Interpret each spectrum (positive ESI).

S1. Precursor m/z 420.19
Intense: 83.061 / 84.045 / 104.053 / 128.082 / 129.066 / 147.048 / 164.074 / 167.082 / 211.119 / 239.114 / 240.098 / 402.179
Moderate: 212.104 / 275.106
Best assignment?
By mass alone: 167.082 C8H11N2O2+, 129.066 C5H9N2O2+, 128.082 C5H10N3O+, 84.045 C4H6NO+, 83.061 C4H7N2+. Often a marker: 84.045 (glutamate or glutamine fragment); isomers are possible. Retention 159 s.

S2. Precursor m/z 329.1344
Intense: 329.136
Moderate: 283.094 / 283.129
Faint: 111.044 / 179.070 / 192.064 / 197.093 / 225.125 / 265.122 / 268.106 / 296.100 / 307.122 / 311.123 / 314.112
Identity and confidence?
Unassigned. Retention 57 s.

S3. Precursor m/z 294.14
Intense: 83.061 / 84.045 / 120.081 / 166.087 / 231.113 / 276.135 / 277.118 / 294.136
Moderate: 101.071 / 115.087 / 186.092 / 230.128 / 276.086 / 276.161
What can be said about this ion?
By mass alone: 115.087 C5H11N2O+, 101.071 C4H9N2O+, 84.045 C4H6NO+, 83.061 C4H7N2+. Often a marker: 84.045 (glutamate or glutamine fragment); isomers are possible. Retention 149 s.

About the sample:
Source given for the study: environmental samples
Mass spectrometer: Q Exactive
Study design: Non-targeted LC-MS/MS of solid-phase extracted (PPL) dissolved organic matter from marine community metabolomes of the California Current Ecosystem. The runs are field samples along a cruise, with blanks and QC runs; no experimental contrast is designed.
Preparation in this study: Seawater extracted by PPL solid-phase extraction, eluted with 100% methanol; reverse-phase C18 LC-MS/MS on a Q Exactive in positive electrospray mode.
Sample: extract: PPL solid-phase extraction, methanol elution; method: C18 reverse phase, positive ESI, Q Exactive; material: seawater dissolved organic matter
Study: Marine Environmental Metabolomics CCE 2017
